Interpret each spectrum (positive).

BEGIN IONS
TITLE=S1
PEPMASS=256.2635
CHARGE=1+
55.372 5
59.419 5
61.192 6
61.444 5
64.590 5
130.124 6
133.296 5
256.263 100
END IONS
Ion formula C16H34NO+; adduct and structure open. A better scan would help confirm this. Observed at 186 s.

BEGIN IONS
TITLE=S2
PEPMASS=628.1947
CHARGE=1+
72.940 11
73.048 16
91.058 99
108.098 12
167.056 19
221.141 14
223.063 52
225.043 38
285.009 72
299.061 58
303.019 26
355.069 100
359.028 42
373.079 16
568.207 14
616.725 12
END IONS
Reads as siloxane background ion. Observed at 182 s.

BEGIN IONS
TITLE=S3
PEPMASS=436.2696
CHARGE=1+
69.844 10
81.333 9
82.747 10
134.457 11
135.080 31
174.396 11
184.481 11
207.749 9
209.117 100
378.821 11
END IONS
Ion formula probably C24H38NO6+. Observed at 183 s.
Peak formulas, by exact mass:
209.117 C12H17O3+
135.080 C9H11O+

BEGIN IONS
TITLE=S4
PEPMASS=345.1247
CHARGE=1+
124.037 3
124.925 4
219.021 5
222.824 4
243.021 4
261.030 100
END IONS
Candidate ion formulas, none certain: C18H18FN2O4+ (score 0.23, explains 72%). Observed at 182 s.

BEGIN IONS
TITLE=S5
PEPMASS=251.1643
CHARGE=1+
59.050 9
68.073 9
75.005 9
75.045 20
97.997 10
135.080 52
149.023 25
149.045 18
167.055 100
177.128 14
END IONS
Ion formula probably C15H23O3+. Much of the strong signal is not assigned to this ion. The spectrum may be mixed. Observed at 189 s.

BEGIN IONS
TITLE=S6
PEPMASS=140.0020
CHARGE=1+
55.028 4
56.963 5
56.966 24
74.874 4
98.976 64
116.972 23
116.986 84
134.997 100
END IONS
Reads as inorganic or metal-containing ion. Observed at 186 s.

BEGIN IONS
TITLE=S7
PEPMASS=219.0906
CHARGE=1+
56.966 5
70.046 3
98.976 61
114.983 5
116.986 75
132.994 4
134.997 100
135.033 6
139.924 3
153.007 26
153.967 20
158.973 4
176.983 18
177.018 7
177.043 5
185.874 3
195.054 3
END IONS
Reads as calcium adduct ion (CaC8H19O4+). Observed at 188 s.

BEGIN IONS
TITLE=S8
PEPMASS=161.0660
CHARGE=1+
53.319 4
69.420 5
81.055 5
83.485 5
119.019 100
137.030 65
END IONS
Reads as magnesium adduct ion (MgC5H13O4+). A better scan would help confirm this. Observed at 188 s.

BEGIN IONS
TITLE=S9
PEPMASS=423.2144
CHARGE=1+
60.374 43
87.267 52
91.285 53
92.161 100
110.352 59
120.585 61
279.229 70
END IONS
Ion formula C24H32NaO5+; adduct and structure open. Another ion of the same compound would help confirm this. Much of the strong signal is not assigned to this ion. Observed at 191 s.

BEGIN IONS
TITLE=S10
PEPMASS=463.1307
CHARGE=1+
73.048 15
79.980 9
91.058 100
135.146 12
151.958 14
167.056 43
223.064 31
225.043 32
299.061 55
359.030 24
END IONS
Ion formula probably C23H22F3N2O3S+. Observed at 189 s.
Peak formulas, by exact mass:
359.030 C17H9F2N2O3S+
91.058 C4H11S+

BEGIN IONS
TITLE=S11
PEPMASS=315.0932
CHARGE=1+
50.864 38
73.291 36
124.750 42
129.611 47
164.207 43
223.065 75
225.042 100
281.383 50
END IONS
Reads as siloxane background ion. A better scan would help confirm this. Observed at 183 s.

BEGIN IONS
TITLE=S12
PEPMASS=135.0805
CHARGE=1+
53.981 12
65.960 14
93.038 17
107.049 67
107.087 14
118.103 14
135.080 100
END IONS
Ion formula C9H11O+; adduct and structure open. A better scan would help confirm this. Observed at 182 s.
Ranked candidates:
1-phenoxypropan-2-ol, CC(O)COc1ccccc1 as [M+H-H2O]+, p=0.14
anol, CC=Cc1ccc(O)cc1 as [M+H]+, p=0.05
something else, p=0.81
Peak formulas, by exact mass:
135.080 C9H11O+ (precursor)
107.087 C8H11+
107.049 C7H7O+

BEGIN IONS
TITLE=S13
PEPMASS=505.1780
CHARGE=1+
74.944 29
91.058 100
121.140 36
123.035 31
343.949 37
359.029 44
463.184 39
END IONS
Reads as siloxane background ion. A better scan would help confirm this. Observed at 186 s.

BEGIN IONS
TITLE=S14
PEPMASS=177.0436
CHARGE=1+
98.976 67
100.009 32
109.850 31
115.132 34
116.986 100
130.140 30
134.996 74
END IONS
Reads as calcium adduct ion (CaC5H13O4+). Observed at 187 s.

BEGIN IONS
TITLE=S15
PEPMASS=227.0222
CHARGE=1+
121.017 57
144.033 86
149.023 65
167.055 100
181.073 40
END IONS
Reads as siloxane background ion. The spectrum may be mixed. Observed at 188 s.

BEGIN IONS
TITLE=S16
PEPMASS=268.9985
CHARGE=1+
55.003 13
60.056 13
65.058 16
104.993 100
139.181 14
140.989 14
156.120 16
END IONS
Reads as salt cluster ion (C6H9O6Na4+). A better scan would help confirm this. Observed at 189 s.

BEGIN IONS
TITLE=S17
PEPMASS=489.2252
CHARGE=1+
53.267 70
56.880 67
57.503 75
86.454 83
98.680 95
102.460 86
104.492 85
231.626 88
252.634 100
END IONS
Ion formula C28H34NaO6+; adduct and structure open. Another ion of the same compound would help confirm this. Much of the strong signal is not assigned to this ion. Observed at 191 s.

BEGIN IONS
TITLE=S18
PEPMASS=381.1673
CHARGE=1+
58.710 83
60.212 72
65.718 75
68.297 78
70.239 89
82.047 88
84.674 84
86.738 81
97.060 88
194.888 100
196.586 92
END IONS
Ion formula C21H26NaO5+; adduct and structure open. Another ion of the same compound would help confirm this. Much of the strong signal is not assigned to this ion. Observed at 188 s.

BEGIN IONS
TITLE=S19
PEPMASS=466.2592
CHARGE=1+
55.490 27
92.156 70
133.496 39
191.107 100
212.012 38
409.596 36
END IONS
Ion formula C28H36NO5+; adduct and structure open. A better scan would help confirm this. Much of the strong signal is not assigned to this ion. Observed at 183 s.

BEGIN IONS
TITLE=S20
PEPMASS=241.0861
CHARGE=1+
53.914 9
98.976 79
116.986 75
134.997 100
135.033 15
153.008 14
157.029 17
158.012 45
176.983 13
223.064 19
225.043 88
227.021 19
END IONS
Reads as calcium adduct ion (CaC9H17N2O3+). The spectrum may be mixed. Observed at 190 s.

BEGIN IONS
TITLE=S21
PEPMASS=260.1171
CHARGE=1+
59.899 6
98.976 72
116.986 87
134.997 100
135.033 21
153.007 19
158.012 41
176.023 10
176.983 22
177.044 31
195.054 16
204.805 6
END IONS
Reads as calcium adduct ion (CaC10H22NO4+). Observed at 191 s.

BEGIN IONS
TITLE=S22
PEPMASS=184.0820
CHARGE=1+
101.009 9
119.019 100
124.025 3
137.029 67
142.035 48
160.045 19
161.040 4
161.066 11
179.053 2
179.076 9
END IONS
Reads as magnesium adduct ion (MgC7H14NO3+). Observed at 192 s.

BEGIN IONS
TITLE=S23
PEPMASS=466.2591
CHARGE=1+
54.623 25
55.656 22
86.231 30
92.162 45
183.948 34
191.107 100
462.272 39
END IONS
Ion formula C28H36NO5+; adduct and structure open. A better scan would help confirm this. Much of the strong signal is not assigned to this ion. Observed at 192 s.

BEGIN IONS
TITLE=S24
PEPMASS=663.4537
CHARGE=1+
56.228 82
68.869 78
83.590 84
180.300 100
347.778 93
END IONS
Ion formula C42H64O4P+; adduct and structure open. A better scan would help confirm this. Much of the strong signal is not assigned to this ion. Observed at 184 s.

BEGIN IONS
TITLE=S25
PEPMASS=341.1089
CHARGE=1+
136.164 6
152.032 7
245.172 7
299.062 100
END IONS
Reads as siloxane background ion. A better scan would help confirm this. Observed at 188 s.

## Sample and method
Sample origin: Homo sapiens
MS platform: Thermo Scientific Q Exactive Orbitrap
Run details: material: cerebrospinal fluid; clinical group: secondary progressive multiple sclerosis; method: lipidomics positive mode; time: 1 month after transplantation; treatment: intracerebroventricular transplantation of allogeneic neural stem cells; time group: FU1
Title: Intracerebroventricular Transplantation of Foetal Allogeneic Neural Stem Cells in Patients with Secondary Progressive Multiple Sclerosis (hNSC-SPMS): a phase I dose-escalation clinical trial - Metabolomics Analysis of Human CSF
